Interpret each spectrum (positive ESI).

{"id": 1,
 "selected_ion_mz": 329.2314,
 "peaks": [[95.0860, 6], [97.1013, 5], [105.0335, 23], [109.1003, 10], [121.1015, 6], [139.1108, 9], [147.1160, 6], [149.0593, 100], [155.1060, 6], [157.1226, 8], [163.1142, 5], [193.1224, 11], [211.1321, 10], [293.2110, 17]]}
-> Tentatively the lipid FA 18:2;O3 (C18H32O5, [M+H]+). (p = 0.58). Retention time: 5.0 min.
Fragment ions: 95.0860 C7H11+; 97.1013 C7H13+; 105.0335 C7H5O+; 109.1003 C8H13+; 121.1015 C9H13+; 139.1108 C9H15O+ (loss of C9H18O4); 147.1160 C11H15+ (loss of C7H18O5); 149.0593 C9H9O2+ (loss of C9H24O3); 155.1060 C9H15O2+ (loss of C9H18O3); 157.1226 C9H17O2+ (loss of C9H16O3); 211.1321 C12H19O3+ (loss of C6H14O2); 293.2110 C18H29O3+ (loss of 2 H2O)

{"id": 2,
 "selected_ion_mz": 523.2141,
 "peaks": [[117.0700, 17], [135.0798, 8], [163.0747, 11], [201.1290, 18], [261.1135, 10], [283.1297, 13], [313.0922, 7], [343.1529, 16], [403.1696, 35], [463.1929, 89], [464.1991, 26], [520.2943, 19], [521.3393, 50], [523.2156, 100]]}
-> C24H36NaO11+; most likely C24H36O11 as [M+Na]+. No structure assigned. (p = 0.88). Retention time: 5.0 min.
Fragment ions: 117.0700 C9H9+; 135.0798 C9H11O+; 163.0747 C10H11O2+; 261.1135 C15H17O4+; 283.1297 C16H20NaO3+; 313.0922 C14H17O8+; 343.1529 C18H24NaO5+ (loss of C6H12O6); 463.1929 C22H32NaO9+ (loss of C2H4O2); 523.2156 C24H36NaO11+ (precursor)

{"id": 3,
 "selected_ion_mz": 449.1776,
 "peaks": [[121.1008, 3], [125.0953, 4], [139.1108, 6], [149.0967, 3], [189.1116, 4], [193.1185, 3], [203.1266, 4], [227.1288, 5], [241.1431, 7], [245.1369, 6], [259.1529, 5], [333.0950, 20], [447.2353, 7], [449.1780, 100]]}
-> Tentative composition C21H30NaO9+. A better scan would help confirm this. (p = 0.87). Retention time: 5.1 min.
Fragment ions: 121.1008 C9H13+; 125.0953 C8H13O+; 139.1108 C9H15O+; 149.0967 C10H13O+; 189.1116 C9H17O4+; 203.1266 C10H19O4+; 227.1288 C12H19O4+; 241.1431 C13H21O4+; 333.0950 C15H18NaO7+ (loss of C6H12O2); 449.1780 C21H30NaO9+ (precursor)

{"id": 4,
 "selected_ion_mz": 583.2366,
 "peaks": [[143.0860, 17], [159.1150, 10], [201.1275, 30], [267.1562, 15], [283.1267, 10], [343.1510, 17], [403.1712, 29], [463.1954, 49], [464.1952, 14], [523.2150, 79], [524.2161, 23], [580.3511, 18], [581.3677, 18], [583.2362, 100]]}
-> Tentative composition C26H40NaO13+. (p = 0.58). Retention time: 5.1 min.
Fragment ions: 143.0860 C11H11+; 201.1275 C14H17O+; 267.1562 C13H24NaO4+; 343.1510 C18H24NaO5+; 403.1712 C20H28NaO7+ (loss of C6H12O6); 523.2150 C24H36NaO11+ (loss of C2H4O2); 583.2362 C26H40NaO13+ (precursor)

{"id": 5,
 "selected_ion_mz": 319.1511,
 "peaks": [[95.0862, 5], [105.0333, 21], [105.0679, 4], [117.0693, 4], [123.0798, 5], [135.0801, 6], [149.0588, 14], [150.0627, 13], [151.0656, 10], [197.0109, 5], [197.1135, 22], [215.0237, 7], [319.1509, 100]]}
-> C16H24NaO5+; most likely C16H24O5 as [M+Na]+. No structure assigned. Class: Benzene and substituted derivatives. (p = 0.94). Retention time: 5.1 min.
Fragment ions: 95.0862 C7H11+; 105.0333 C7H5O+; 117.0693 C9H9+; 123.0798 C8H11O+ (loss of C8H13NaO4); 135.0801 C9H11O+ (loss of C7H13NaO4); 149.0588 C9H9O2+ (loss of C7H15NaO3); 319.1509 C16H24NaO5+ (precursor)
Ranked candidates for C16H24O5 [M+Na]+: 2-[2-(2-propoxyethoxy)ethoxy]ethyl benzoate, CCCOCCOCCOCCOC(=O)c1ccccc1 (in silico) (13%); 2-[2-(2-hydroxypropoxy)propoxy]propyl benzoate, CC(O)COC(C)COC(C)COC(=O)c1ccccc1 (8%); CC(CO)OCC(C)OCC(C)OC(=O)c1ccccc1 (6%); 2-[2-(2-propan-2-yloxyethoxy)ethoxy]ethyl benzoate, CC(C)OCCOCCOCCOC(=O)c1ccccc1 (5%); something else (68%)

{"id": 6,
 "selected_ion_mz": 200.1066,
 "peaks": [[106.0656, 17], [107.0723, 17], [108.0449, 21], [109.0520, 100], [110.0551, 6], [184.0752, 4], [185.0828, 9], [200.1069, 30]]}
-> Tentatively 3-(4-methylanilino)phenol, Cc1ccc(Nc2cccc(O)c2)cc1 or a related isomer (C13H13NO, [M+H]+). Class: Benzene and substituted derivatives. (p = 0.50). Retention time: 5.1 min.
Fragment ions: 106.0656 C7H8N+ (loss of C6H6O); 107.0723 C7H9N+•; 108.0449 C6H6NO+ (loss of C7H8); 109.0520 C6H7NO+•; 184.0752 C12H10NO+ (loss of CH4); 200.1069 C13H14NO+ (precursor)

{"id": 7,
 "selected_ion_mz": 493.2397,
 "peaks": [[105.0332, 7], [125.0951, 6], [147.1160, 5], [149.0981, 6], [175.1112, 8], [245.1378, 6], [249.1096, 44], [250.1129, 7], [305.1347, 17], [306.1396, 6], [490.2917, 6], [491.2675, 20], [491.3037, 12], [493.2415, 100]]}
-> C24H38NaO9+; most likely C24H38O9 as [M+Na]+. No structure assigned. A better scan would help confirm this. (p = 0.79). Retention time: 5.3 min.
Fragment ions: 105.0332 C7H5O+; 125.0951 C8H13O+; 147.1160 C11H15+; 175.1112 C12H15O+; 245.1378 C12H21O5+; 249.1096 C12H18NaO4+; 305.1347 C15H22NaO5+ (loss of C9H16O4); 493.2415 C24H38NaO9+ (precursor)

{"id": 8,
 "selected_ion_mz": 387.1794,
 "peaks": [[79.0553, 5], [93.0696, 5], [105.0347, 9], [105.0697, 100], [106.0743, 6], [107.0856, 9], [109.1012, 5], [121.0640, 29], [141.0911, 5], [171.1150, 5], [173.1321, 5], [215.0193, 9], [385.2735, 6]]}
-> C22H27O6+; most likely C22H26O6 as [M+H]+. No structure assigned. (p = 0.89). Retention time: 5.3 min.
Fragment ions: 93.0696 C7H9+; 105.0697 C8H9+; 107.0856 C8H11+; 109.1012 C8H13+; 121.0640 C8H9O+; 141.0911 C8H13O2+; 173.1321 C13H17+
Ranked candidates for C22H26O6 [M+H]+: Cc1ccc(C2OC3COC(c4ccc(C)cc4)OC3C(C(O)CO)O2)cc1 (51%); Cc1ccc(C2OCC(C3OC(c4ccc(C)cc4)OC3C(O)CO)O2)cc1 (5%); Cc1ccc(C2OCC(C(O)C(O)C3COC(c4ccc(C)cc4)O3)O2)cc1 (4%); something else (40%)

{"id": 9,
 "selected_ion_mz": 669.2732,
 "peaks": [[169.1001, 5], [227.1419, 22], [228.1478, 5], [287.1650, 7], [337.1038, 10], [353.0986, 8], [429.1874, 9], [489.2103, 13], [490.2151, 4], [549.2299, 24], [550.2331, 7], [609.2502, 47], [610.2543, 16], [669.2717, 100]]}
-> Tentative composition C30H46NaO15+. (p = 0.69). Retention time: 5.3 min.
Fragment ions: 169.1001 C13H13+; 287.1650 C18H23O3+; 429.1874 C22H30NaO7+; 489.2103 C24H34NaO9+ (loss of C6H12O6); 609.2502 C28H42NaO13+ (loss of C2H4O2); 669.2717 C30H46NaO15+ (precursor)

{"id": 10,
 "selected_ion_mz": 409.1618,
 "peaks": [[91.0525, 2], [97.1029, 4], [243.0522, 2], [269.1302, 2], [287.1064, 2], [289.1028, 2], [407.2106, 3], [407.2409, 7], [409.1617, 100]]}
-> Tentative composition C22H26NaO6+. A better scan would help confirm this. Retention time: 5.4 min.

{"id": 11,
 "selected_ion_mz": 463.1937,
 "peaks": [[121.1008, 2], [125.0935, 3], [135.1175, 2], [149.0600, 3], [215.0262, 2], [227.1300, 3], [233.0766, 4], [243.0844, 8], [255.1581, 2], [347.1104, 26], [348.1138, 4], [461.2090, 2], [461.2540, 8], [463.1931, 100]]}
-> Tentative composition C22H32NaO9+. A better scan would help confirm this. (p = 0.79). Retention time: 5.4 min.
Fragment ions: 121.1008 C9H13+; 125.0935 C6H14NaO+; 135.1175 C10H15+; 149.0600 C9H9O2+; 243.0844 C9H16NaO6+; 347.1104 C16H20NaO7+ (loss of C6H12O2); 463.1931 C22H32NaO9+ (precursor)

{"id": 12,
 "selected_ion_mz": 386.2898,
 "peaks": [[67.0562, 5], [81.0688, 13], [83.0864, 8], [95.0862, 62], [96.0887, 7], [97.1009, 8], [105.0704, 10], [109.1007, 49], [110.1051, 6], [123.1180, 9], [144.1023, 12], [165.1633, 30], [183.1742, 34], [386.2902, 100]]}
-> C21H40NO5+; most likely C21H39NO5 as [M+H]+. No structure assigned. (p = 0.84). Retention time: 5.5 min.
Fragment ions: 83.0864 C6H11+; 95.0862 C7H11+; 97.1009 C7H13+; 105.0704 C8H9+; 109.1007 C8H13+; 144.1023 C7H14NO2+; 165.1633 C12H21+; 183.1742 C12H23O+; 386.2902 C21H40NO5+ (precursor)

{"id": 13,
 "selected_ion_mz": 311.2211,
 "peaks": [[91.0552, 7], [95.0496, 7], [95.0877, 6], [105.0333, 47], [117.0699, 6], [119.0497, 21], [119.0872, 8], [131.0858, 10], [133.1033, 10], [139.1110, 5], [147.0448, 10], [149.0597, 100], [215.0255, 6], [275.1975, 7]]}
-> C18H31O4+; most likely C18H30O4 as [M+H]+. No structure assigned. A better scan would help confirm this. (p = 0.71). Retention time: 5.5 min.
Fragment ions: 91.0552 C7H7+; 95.0496 C6H7O+; 105.0333 C7H5O+; 117.0699 C9H9+ (loss of C9H22O4); 119.0497 C8H7O+ (loss of C10H24O3); 131.0858 C10H11+ (loss of C8H20O4); 139.1110 C9H15O+ (loss of C9H16O3); 147.0448 C9H7O2+ (loss of C9H24O2); 149.0597 C9H9O2+ (loss of C9H22O2)
Ranked candidates for C18H30O4 [M+H]+: Sterebin A, CC(=O)C=CC1C(C)(O)C(O)C(O)C2C(C)(C)CCCC21C (24%); something else (76%)

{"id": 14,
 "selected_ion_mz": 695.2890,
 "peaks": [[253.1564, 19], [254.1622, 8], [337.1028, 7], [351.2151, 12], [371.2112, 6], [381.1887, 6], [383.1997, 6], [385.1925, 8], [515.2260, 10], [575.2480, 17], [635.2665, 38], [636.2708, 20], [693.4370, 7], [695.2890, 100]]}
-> C32H48NaO15+; most likely C32H48O15 as [M+Na]+. No structure assigned. (p = 0.80). Retention time: 5.5 min.
Fragment ions: 253.1564 C16H22NaO+; 515.2260 C26H36NaO9+ (loss of C6H12O6); 635.2665 C30H44NaO13+ (loss of C2H4O2); 695.2890 C32H48NaO15+ (precursor)

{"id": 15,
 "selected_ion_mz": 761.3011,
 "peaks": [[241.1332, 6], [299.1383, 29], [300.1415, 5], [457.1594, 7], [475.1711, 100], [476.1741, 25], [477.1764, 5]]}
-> Tentatively C=CC1=C(C)C(=Cc2[nH]c(Cc3[nH]c(C=C4NC(=O)C(C)=C4C=C)c(C)c3CCC(=O)O)c(CCC(=O)OC3C(O)OC(C(=O)O)C(O)C3O)c2C)NC1=O or a related isomer (C39H44N4O12, [M+H]+). Class: Tetrapyrroles and derivatives. (p = 0.52). Retention time: 5.5 min.
Fragment ions: 241.1332 C15H17N2O+; 299.1383 C17H19N2O3+; 457.1594 C23H25N2O8+; 475.1711 C23H27N2O9+
Ranked candidates for C39H44N4O12 [M+H]+: Bilirubin glucuronide, C=CC1=C(C)C(=Cc2[nH]c(Cc3[nH]c(C=C4NC(=O)C(C)=C4C=C)c(C)c3CCC(=O)O)c(CCC(=O)OC3OC(C(=O)O)C(O)C(O)C3O)c2C)NC1=O (22%); mono(glucosyluronic acid)bilirubin, C=CC1=C(C)C(=Cc2[nH]c(Cc3[nH]c(C=C4NC(=O)C(C)=C4C=C)c(C)c3CCC(=O)OC3OC(C(=O)O)C(O)C(O)C3O)c(CCC(=O)O)c2C)NC1=O (13%); C=CC1=C(C)C(=Cc2[nH]c(Cc3[nH]c(C=C4NC(=O)C(C)=C4C=C)c(C)c3CCC(=O)O)c(CCC(=O)OC3C(O)OC(C(=O)O)C(O)C3O)c2C)NC1=O (12%); C=CC1=C(C)C(=Cc2[nH]c(Cc3[nH]c(C=C4NC(=O)C(C)=C4C=C)c(C)c3CCC(=O)OC3C(O)C(O)OC(C(=O)O)C3O)c(CCC(=O)O)c2C)NC1=O (4%); C=CC1=C(C)C(=Cc2[nH]c(Cc3[nH]c(C=C4NC(=O)C(C)=C4C=C)c(C)c3CCC(=O)O)c(CCC(=O)OC3C(O)C(O)OC(C(=O)O)C3O)c2C)NC1=O (3%); something else (46%)

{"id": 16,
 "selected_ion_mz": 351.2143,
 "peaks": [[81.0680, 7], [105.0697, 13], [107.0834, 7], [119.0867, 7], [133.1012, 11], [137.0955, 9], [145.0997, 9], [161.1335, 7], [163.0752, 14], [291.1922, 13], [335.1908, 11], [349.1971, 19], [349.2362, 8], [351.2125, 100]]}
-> Precursor loses C2H4O2 to 291.1922. Low-mass fragments fit 161.1335 C12H17+, 133.1012 C10H13+, 105.0697 C8H9+. Formula: undetermined. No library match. Retention time: 5.5 min.

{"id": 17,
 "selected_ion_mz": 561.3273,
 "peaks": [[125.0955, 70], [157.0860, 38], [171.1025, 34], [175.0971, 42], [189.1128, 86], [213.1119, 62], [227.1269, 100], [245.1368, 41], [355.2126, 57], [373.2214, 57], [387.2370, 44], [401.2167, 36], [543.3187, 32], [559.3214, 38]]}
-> Tentative composition C28H49O11+. Retention time: 5.6 min.
Fragment ions: 125.0955 C8H13O+; 157.0860 C8H13O3+; 171.1025 C9H15O3+; 175.0971 C8H15O4+; 189.1128 C9H17O4+; 213.1119 C11H17O4+; 227.1269 C12H19O4+; 245.1368 C12H21O5+; 355.2126 C19H31O6+; 373.2214 C19H33O7+ (loss of C9H16O4); 387.2370 C20H35O7+ (loss of C8H14O4); 401.2167 C20H33O8+ (loss of C8H16O3); 543.3187 C28H47O10+ (loss of H2O)

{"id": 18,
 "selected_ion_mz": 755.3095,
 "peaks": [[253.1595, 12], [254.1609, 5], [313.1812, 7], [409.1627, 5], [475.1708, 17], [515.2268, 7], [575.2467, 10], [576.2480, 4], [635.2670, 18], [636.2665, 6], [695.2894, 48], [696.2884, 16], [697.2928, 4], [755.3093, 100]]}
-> Precursor loses C2H4O2 to 695.2894, C6H12O6 to 575.2467. Formula: undetermined. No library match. Retention time: 5.6 min.

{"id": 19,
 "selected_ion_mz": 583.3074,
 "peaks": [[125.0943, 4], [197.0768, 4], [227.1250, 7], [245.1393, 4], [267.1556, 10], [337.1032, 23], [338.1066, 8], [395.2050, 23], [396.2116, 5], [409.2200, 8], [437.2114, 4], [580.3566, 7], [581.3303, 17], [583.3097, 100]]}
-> Tentative composition C28H48NaO11+. Another ion of the same compound would help confirm this. Retention time: 5.6 min.

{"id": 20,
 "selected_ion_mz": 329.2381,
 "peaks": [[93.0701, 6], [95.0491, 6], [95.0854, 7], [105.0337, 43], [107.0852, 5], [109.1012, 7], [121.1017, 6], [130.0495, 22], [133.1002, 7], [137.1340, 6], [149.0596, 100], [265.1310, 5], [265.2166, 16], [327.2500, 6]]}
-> Low-mass fragments fit 121.1017 C9H13+, 109.1012 C8H13+, 107.0852 C8H11+, 95.0854 C7H11+, 93.0701 C7H9+. Formula: undetermined. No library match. Retention time: 5.6 min.

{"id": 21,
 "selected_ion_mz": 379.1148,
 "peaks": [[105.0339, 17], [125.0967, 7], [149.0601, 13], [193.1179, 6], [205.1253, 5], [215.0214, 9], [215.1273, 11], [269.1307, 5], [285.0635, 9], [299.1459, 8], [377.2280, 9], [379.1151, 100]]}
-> Tentative composition C20H20NaO6+. A better scan would help confirm this. Retention time: 5.6 min.

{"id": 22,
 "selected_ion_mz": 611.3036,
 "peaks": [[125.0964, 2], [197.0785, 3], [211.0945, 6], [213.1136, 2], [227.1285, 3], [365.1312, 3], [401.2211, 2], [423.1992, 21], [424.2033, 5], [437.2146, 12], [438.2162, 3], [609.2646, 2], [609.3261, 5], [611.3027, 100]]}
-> Tentative composition C29H48NaO12+. Retention time: 5.7 min.
Fragment ions: 125.0964 C8H13O+; 197.0785 C8H14NaO4+; 211.0945 C9H16NaO4+; 227.1285 C12H19O4+; 611.3027 C29H48NaO12+ (precursor)

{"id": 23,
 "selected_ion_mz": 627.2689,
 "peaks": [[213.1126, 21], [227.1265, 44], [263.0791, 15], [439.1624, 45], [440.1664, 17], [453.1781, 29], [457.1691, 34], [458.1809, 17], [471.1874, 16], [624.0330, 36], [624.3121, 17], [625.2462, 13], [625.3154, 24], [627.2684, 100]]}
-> Tentative composition C36H39N2O8+. Another ion of the same compound would help confirm this. (p = 0.57). Retention time: 5.7 min.
Fragment ions: 213.1126 C11H17O4+; 227.1265 C12H19O4+; 263.0791 C13H13NO5+•; 458.1809 C24H28NO8+ (loss of C12H11N); 471.1874 C25H29NO8+•; 627.2684 C36H39N2O8+ (precursor)

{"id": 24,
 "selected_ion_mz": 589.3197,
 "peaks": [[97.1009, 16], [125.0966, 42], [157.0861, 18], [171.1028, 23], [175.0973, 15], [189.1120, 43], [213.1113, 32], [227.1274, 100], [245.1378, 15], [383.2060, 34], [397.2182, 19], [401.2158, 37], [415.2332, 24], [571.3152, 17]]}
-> Tentative composition C29H49O12+. Retention time: 5.7 min.
Fragment ions: 97.1009 C7H13+; 125.0966 C8H13O+; 157.0861 C8H13O3+; 175.0973 C8H15O4+; 189.1120 C9H17O4+; 213.1113 C11H17O4+; 227.1274 C12H19O4+; 245.1378 C12H21O5+; 383.2060 C20H31O7+; 401.2158 C20H33O8+ (loss of C9H16O4); 415.2332 C21H35O8+ (loss of C8H14O4)

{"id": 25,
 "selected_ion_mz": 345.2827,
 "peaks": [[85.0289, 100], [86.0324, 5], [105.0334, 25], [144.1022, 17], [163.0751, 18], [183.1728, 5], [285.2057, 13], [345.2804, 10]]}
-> Low-mass fragments fit 144.1022 C7H14NO2+, 85.0289 C4H5O2+. Formula: undetermined. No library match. Retention time: 5.7 min.

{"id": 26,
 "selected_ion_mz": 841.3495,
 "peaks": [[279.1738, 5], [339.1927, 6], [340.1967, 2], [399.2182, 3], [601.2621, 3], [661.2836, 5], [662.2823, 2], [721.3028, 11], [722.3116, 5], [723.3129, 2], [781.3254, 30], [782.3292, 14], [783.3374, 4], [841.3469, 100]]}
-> Precursor loses C2H4O2 to 781.3254, C6H12O6 to 661.2836. Formula: undetermined. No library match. Retention time: 5.7 min.

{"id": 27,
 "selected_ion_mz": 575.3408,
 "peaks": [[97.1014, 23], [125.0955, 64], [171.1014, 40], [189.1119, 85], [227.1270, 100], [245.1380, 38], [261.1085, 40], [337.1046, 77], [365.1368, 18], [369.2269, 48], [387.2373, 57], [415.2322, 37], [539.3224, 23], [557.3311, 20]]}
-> Tentative composition C29H51O11+. Retention time: 5.7 min.
Fragment ions: 97.1014 C7H13+; 125.0955 C8H13O+; 171.1014 C9H15O3+; 189.1119 C9H17O4+; 227.1270 C12H19O4+; 245.1380 C12H21O5+; 369.2269 C20H33O6+; 387.2373 C20H35O7+ (loss of C9H16O4); 415.2322 C21H35O8+ (loss of C8H16O3); 539.3224 C29H47O9+ (loss of 2 H2O); 557.3311 C29H49O10+ (loss of H2O)

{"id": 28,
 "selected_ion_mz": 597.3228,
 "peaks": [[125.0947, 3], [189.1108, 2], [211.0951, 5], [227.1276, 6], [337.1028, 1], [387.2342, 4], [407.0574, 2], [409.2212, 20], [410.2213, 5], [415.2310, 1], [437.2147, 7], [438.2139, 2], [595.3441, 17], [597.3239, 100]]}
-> Tentative composition C29H50NaO11+. Retention time: 5.7 min.
Fragment ions: 125.0947 C6H14NaO+; 211.0951 C9H16NaO4+; 227.1276 C12H19O4+; 387.2342 C18H36NaO7+; 437.2147 C21H34NaO8+ (loss of C8H16O3); 597.3239 C29H50NaO11+ (precursor)

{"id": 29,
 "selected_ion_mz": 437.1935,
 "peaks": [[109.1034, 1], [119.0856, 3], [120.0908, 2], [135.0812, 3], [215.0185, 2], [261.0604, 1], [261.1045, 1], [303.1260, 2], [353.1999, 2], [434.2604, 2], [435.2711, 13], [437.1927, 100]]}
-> Tentative composition C24H30NaO6+. A better scan would help confirm this. Retention time: 5.8 min.

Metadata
Organism: Homo sapiens
MS platform: maXis
Study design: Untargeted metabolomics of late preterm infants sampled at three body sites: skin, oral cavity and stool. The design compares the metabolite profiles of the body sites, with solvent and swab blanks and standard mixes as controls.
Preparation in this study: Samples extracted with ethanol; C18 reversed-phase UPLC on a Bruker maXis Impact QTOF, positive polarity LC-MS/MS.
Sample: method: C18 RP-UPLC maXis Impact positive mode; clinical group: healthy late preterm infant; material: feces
